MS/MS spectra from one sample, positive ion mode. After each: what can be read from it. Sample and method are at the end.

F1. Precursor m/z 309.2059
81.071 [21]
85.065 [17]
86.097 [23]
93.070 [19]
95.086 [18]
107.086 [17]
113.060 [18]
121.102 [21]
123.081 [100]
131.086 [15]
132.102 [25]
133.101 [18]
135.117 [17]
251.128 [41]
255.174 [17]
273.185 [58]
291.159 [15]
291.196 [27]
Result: Neutral losses: H2O to 291.196, 2 H2O to 273.185, 3 H2O to 255.174. Low-mass fragments fit 135.117 C10H15+, 131.086 C10H11+, 121.102 C9H13+, 107.086 C8H11+, 95.086 C7H11+, 93.070 C7H9+, 86.097 C5H12N+, 85.065 C5H9O+, 81.071 C6H9+. Possible markers: 86.097 (leucine or isoleucine immonium). Retention time: 799 s.

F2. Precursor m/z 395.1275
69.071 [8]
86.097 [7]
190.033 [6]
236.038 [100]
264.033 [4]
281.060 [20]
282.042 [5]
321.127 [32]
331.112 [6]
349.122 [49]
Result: Ion C18H23N2O6S+, likely [M+H]+ of C18H22N2O6S; structure open. Confidence 0.81. Retention time: 799 s.
Peak formulas, by exact mass: 69.071 C5H9+ | 86.097 C5H12N+ | 190.033 C10H8NOS+ | 236.038 C11H10NO3S+ | 264.033 C12H10NO4S+ | 281.060 C12H13N2O4S+ | 321.127 C16H21N2O3S+ (loss of C2H2O3) | 331.112 C17H19N2O3S+ (loss of CH2O2 + H2O) | 349.122 C17H21N2O4S+ (loss of CH2O2)

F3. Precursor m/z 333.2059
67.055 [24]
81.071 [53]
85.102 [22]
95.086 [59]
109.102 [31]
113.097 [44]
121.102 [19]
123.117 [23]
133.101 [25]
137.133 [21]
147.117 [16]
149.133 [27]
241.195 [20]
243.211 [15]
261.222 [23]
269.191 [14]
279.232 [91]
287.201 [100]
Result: Ion C20H29O4+, likely [M+H]+ of C20H28O4; structure open. Confidence 0.79. Retention time: 800 s.
Peak formulas, by exact mass: 67.055 C5H7+ | 81.071 C6H9+ | 85.102 C6H13+ | 95.086 C7H11+ | 109.102 C8H13+ | 113.097 C7H13O+ | 121.102 C9H13+ | 123.117 C9H15+ | 133.101 C10H13+ | 137.133 C10H17+ | 147.117 C11H15+ | 149.133 C11H17+ | 241.195 C18H25+ (loss of C2H4O4) | 243.211 C18H27+ (loss of C2H2O4) | 261.222 C18H29O+ (loss of C2O3) | 269.191 C19H25O+ (loss of CH2O2 + H2O) | 287.201 C19H27O2+ (loss of CH2O2)
Possible structures for C20H28O4 [M+H]+ (probability): Gibberellin A12, C=C1CC23CC1CCC2C1(C)CCCC(C)(C(=O)O)C1C3C(=O)O: 0.09 | pinusolidic acid, C=C1CCC2C(C)(C(=O)O)CCCC2(C)C1CCC1=CCOC1=O: 0.03 | something else: 0.88

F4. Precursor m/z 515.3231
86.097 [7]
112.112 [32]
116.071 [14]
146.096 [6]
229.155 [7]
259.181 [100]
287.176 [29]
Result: Ion C28H43N4O5+, likely [M+H]+ of C28H42N4O5; structure open. Confidence 0.85. Retention time: 800 s.
Peak formulas, by exact mass: 86.097 C5H12N+ | 112.112 C7H14N+ | 116.071 C5H10NO2+ | 146.096 C10H12N+ | 229.155 C11H21N2O3+ | 259.181 C16H23N2O+ | 287.176 C17H23N2O2+

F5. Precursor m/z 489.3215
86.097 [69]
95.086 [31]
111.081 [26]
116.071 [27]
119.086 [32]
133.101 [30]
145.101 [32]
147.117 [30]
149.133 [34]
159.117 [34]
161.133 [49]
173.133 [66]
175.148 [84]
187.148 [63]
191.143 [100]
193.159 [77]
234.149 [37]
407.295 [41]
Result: Low-mass fragments fit 173.133 C13H17+, 161.133 C12H17+, 159.117 C12H15+, 149.133 C11H17+, 147.117 C11H15+, 145.101 C11H13+, 133.101 C10H13+, 119.086 C9H11+, 116.071 C5H10NO2+, 95.086 C7H11+, 86.097 C5H12N+. Possible markers: 86.097 (leucine or isoleucine immonium). Retention time: 801 s.

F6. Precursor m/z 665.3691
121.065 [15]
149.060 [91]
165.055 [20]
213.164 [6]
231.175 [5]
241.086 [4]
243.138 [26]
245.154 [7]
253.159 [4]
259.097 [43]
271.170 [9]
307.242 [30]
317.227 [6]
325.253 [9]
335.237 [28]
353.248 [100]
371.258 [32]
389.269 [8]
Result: Ranked ion formulas (unconfirmed): C39H53O9+ 0.61. The first would be C39H52O9 as [M+H]+. Assuming C39H53O9+: assigned ions: 389.269 C24H37O4+, 371.258 C24H35O3+, 353.248 C24H33O2+, 335.237 C24H31O+, 325.253 C23H33O+, 317.227 C24H29+, 307.242 C23H31+, 271.170 C18H23O2+, 259.097 C15H15O4+, 253.159 C18H21O+, 245.154 C16H21O2+, 243.138 C16H19O2+, 241.086 C15H13O3+, 231.175 C16H23O+, 213.164 C16H21+, 165.055 C9H9O3+, 149.060 C9H9O2+, 121.065 C8H9O+. Retention time: 801 s.

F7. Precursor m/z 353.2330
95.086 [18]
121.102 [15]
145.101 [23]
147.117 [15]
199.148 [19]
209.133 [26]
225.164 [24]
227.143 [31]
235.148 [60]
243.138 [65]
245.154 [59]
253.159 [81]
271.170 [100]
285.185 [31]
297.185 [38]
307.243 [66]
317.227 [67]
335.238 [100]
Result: Composition C20H33O5+; not identified further. This scan alone may not settle the call. Retention time: 802 s.

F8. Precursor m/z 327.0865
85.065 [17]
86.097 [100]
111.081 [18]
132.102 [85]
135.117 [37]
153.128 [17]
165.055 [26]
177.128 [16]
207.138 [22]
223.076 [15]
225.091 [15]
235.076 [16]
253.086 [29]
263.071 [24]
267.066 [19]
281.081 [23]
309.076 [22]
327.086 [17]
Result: Neutral losses: H2O to 309.076, CH2O2 to 281.081, CH2O2 + H2O to 263.071, C2H2O3 to 253.086. Low-mass fragments fit 86.097 C5H12N+, 85.065 C5H9O+. Possible markers: 86.097 (leucine or isoleucine immonium). Ranked ion formulas (unconfirmed): C10H19N2O8S+ 0.32. Retention time: 803 s.

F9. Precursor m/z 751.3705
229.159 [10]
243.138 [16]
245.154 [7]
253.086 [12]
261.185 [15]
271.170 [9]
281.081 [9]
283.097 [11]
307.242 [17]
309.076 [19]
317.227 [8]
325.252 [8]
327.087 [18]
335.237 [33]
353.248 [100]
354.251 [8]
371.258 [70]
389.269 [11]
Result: Ranked ion formulas (unconfirmed): C42H55O12+ 0.50. The first would be C42H54O12 as [M+H]+. Assuming C42H55O12+: peaks explained: 389.269 C24H37O4+, 371.258 C24H35O3+, 353.248 C24H33O2+, 335.237 C24H31O+, 327.087 C18H15O6+, 325.252 C23H33O+, 317.227 C24H29+, 309.076 C18H13O5+, 307.242 C23H31+, 283.097 C17H15O4+, 281.081 C17H13O4+, 271.170 C18H23O2+, 261.185 C17H25O2+, 253.086 C16H13O3+, 245.154 C16H21O2+, 243.138 C16H19O2+, 229.159 C16H21O+. Retention time: 803 s.

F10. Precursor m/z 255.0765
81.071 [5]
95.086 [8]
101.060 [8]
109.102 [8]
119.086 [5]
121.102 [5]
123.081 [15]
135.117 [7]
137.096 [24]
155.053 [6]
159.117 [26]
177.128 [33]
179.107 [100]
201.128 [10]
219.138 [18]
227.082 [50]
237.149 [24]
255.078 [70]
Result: Neutral losses: CO to 227.082. Low-mass fragments fit 159.117 C12H15+, 135.117 C10H15+, 121.102 C9H13+, 119.086 C9H11+, 101.060 C5H9O2+. Retention time: 803 s.

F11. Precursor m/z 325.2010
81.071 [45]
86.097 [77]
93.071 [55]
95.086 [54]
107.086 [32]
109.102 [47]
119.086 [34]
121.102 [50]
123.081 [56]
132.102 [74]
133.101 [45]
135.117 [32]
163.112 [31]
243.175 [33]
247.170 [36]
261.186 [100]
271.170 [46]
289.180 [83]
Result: Neutral losses: 2 H2O to 289.180, 3 H2O to 271.170, CH2O2 + H2O to 261.186. Low-mass fragments fit 135.117 C10H15+, 133.101 C10H13+, 121.102 C9H13+, 119.086 C9H11+, 109.102 C8H13+, 107.086 C8H11+, 95.086 C7H11+, 93.071 C7H9+, 86.097 C5H12N+, 81.071 C6H9+. Possible markers: 86.097 (leucine or isoleucine immonium). Retention time: 805 s.

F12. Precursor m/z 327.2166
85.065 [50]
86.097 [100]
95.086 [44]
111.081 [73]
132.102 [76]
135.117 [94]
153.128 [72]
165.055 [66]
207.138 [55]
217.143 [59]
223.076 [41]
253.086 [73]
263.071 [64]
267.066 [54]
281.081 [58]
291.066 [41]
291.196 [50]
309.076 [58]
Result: Neutral losses: 2 H2O to 291.196. Low-mass fragments fit 135.117 C10H15+, 95.086 C7H11+, 86.097 C5H12N+, 85.065 C5H9O+. Possible markers: 86.097 (leucine or isoleucine immonium). Retention time: 805 s.

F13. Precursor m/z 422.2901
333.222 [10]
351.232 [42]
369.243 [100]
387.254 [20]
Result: Tentatively 3a-7,12-diketo-cholanic-acid, CC(CCC(=O)O)C1CCC2C3C(=O)CC4CC(O)CCC4(C)C3CC(=O)C12C or a related isomer (C24H36O5, [M+NH4]+). Likely class: Steroids and steroid derivatives. Confidence 0.68. Retention time: 805 s.
Peak formulas, by exact mass: 333.222 C24H29O+ (loss of H11NO4) | 351.232 C24H31O2+ (loss of H9NO3) | 369.243 C24H33O3+ (loss of 2 H2O + NH3) | 387.254 C24H35O4+ (loss of H2O + NH3)
Possible structures for C24H36O5 [M+NH4]+ (probability): 3a-7,12-diketo-cholanic-acid, CC(CCC(=O)O)C1CCC2C3C(=O)CC4CC(O)CCC4(C)C3CC(=O)C12C: 0.31 | something else: 0.69

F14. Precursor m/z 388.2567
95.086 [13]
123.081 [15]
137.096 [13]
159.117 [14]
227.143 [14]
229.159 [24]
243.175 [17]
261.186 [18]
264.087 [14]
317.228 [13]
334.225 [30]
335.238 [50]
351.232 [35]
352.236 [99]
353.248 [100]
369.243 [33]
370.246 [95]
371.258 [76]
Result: Composition C24H35O4+; not identified further. The selected precursor is its M+1 isotope peak. Retention time: 806 s.

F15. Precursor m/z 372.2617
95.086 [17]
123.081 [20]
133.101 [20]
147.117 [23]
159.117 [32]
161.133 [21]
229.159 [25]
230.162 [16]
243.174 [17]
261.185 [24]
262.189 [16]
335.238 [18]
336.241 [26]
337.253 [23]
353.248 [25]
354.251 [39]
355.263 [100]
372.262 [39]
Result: Composition C24H35O3+; not identified further. The selected precursor is its M+1 isotope peak. Confidence 0.98. Retention time: 806 s.

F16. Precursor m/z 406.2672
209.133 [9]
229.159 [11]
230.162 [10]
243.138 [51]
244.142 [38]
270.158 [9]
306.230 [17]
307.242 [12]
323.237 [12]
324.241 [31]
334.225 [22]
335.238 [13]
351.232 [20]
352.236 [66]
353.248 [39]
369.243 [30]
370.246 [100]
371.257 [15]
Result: Composition C24H37O5+; not identified further. The selected precursor is its M+1 isotope peak. Retention time: 808 s.

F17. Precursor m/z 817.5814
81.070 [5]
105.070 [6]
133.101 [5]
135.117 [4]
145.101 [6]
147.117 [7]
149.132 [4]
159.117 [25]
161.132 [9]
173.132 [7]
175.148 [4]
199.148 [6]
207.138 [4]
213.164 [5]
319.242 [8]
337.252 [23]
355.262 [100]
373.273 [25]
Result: Composition C48H81O10+; not identified further. Retention time: 809 s.

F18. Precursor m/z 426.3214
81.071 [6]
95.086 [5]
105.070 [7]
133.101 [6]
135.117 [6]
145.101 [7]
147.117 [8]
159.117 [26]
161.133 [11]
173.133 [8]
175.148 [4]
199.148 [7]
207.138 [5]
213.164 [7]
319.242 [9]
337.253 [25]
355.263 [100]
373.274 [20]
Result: Likely Muricholic acid, CC(CCC(=O)O)C1CCC2C3C(O)C(O)C4CC(O)CCC4(C)C3CCC12C (C24H40O5, [M+NH4]+). Confidence 0.73. Retention time: 809 s.
Peak formulas, by exact mass: 81.071 C6H9+ | 95.086 C7H11+ | 105.070 C8H9+ | 133.101 C10H13+ | 135.117 C10H15+ | 145.101 C11H13+ | 147.117 C11H15+ | 159.117 C12H15+ | 161.133 C12H17+ | 173.133 C13H17+ | 175.148 C13H19+ | 199.148 C15H19+ | 207.138 C13H19O2+ | 213.164 C16H21+ | 337.253 C24H33O+ (loss of H11NO4) | 355.263 C24H35O2+ (loss of H9NO3) | 373.274 C24H37O3+ (loss of 2 H2O + NH3)
Possible structures for C24H40O5 [M+NH4]+ (probability): Muricholic acid, CC(CCC(=O)O)C1CCC2C3C(O)C(O)C4CC(O)CCC4(C)C3CCC12C: 0.73 | CC(CCC(=O)O)C1CCC2C3C(O)CC4CC(O)CCC4(C)C3C(O)CC12C: 0.05 | something else: 0.22

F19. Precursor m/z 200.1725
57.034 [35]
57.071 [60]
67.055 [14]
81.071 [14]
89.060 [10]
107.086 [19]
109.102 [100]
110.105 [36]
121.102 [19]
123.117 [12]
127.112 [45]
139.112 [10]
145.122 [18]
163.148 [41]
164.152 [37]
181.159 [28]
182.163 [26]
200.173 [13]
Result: Composition C12H23O2+; not identified further. The selected precursor is its M+1 isotope peak. Confidence 0.98. Retention time: 809 s.

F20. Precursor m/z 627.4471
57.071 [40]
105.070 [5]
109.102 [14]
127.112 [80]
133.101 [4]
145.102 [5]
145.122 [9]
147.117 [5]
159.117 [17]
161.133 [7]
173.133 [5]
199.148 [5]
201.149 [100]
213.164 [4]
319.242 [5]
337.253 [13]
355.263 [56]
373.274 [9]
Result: Low-mass fragments fit 161.133 C12H17+, 159.117 C12H15+, 109.102 C8H13+, 57.071 C4H9+. Retention time: 809 s.

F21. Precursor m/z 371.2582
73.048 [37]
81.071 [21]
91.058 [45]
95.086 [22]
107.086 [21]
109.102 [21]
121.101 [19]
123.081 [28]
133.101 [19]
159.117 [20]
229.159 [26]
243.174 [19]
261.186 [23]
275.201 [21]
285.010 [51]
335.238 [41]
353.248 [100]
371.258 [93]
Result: Ion C24H35O3+, likely [M+H-2H2O]+ of C24H38O5; structure open. Likely class: Steroids and steroid derivatives. Confidence 0.74. Retention time: 810 s.
Peak formulas, by exact mass: 81.071 C6H9+ | 95.086 C7H11+ | 107.086 C8H11+ | 109.102 C8H13+ | 121.101 C9H13+ | 123.081 C8H11O+ | 133.101 C10H13+ | 159.117 C12H15+ | 229.159 C16H21O+ | 243.174 C17H23O+ | 261.186 C17H25O2+ | 275.201 C18H27O2+ (loss of C6H8O) | 335.238 C24H31O+ (loss of 2 H2O) | 353.248 C24H33O2+ (loss of H2O) | 371.258 C24H35O3+ precursor

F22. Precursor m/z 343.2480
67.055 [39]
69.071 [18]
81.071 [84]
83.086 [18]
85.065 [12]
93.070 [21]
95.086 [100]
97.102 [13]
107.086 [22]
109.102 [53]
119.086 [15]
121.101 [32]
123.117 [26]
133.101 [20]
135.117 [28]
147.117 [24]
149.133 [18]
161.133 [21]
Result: Ion C19H35O5+, likely [M+H]+ of C19H34O5; structure open. Confidence 0.84. Retention time: 810 s.
Peak formulas, by exact mass: 67.055 C5H7+ | 69.071 C5H9+ | 81.071 C6H9+ | 83.086 C6H11+ | 85.065 C5H9O+ | 93.070 C7H9+ | 95.086 C7H11+ | 97.102 C7H13+ | 107.086 C8H11+ | 109.102 C8H13+ | 119.086 C9H11+ | 121.101 C9H13+ | 123.117 C9H15+ | 133.101 C10H13+ | 135.117 C10H15+ | 147.117 C11H15+ | 149.133 C11H17+ | 161.133 C12H17+

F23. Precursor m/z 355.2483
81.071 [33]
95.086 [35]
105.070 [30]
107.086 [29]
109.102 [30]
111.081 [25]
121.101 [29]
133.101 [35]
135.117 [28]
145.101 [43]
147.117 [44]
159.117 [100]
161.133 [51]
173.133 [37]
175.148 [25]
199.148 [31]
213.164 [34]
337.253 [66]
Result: Ion C20H35O5+, likely [M+H]+ of C20H34O5; structure open. Confidence 0.76. Retention time: 810 s.
Peak formulas, by exact mass: 81.071 C6H9+ | 95.086 C7H11+ | 105.070 C8H9+ | 107.086 C8H11+ | 109.102 C8H13+ | 111.081 C7H11O+ | 121.101 C9H13+ | 133.101 C10H13+ | 135.117 C10H15+ | 145.101 C11H13+ | 147.117 C11H15+ | 159.117 C12H15+ | 161.133 C12H17+ | 173.133 C13H17+ | 175.148 C13H19+

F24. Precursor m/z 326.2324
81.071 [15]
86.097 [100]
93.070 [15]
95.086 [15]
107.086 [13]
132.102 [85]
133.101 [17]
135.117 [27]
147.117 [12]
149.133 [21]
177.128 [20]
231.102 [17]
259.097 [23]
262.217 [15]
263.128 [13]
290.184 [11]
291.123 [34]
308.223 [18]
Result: Ion C18H32NO4+, likely [M+H]+ of C18H31NO4; structure open. Confidence 0.74. Retention time: 811 s.
Peak formulas, by exact mass: 81.071 C6H9+ | 86.097 C5H12N+ | 93.070 C7H9+ | 95.086 C7H11+ | 107.086 C8H11+ | 132.102 C6H14NO2+ | 133.101 C10H13+ | 135.117 C10H15+ | 147.117 C11H15+ | 149.133 C11H17+ | 177.128 C12H17O+ | 262.217 C17H28NO+ (loss of CH2O2 + H2O) | 308.223 C18H30NO3+ (loss of H2O)

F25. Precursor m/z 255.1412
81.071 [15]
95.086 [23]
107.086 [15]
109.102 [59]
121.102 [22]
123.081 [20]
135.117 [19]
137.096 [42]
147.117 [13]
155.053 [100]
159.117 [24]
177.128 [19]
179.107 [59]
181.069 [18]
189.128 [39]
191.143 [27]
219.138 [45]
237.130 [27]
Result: Ion C14H23O2S+, likely [M+H]+ of C14H22O2S; structure open. Confidence 0.81. Retention time: 811 s.
Peak formulas, by exact mass: 81.071 C6H9+ | 95.086 C7H11+ | 107.086 C8H11+ | 109.102 C8H13+ | 121.102 C9H13+ | 123.081 C8H11O+ | 135.117 C10H15+ | 137.096 C9H13O+ | 147.117 C11H15+ | 155.053 C8H11OS+ | 159.117 C12H15+ (loss of C2H8O2S) | 177.128 C12H17O+ (loss of C2H6OS) | 179.107 C11H15O2+ (loss of C3H8S) | 181.069 C10H13OS+ (loss of C4H10O) | 189.128 C13H17O+ (loss of CH6OS) | 191.143 C13H19O+ (loss of CH4OS) | 219.138 C14H19O2+ (loss of H4S)

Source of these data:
Species: Mus musculus
Instrument: Q-Exactive
Study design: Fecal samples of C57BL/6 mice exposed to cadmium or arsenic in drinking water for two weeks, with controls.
Medium: drinking water
Material: feces
Method: nanoLC Q-Exactive positive DDA
Strain: C57BL/6
Time: 2 weeks exposure
Study: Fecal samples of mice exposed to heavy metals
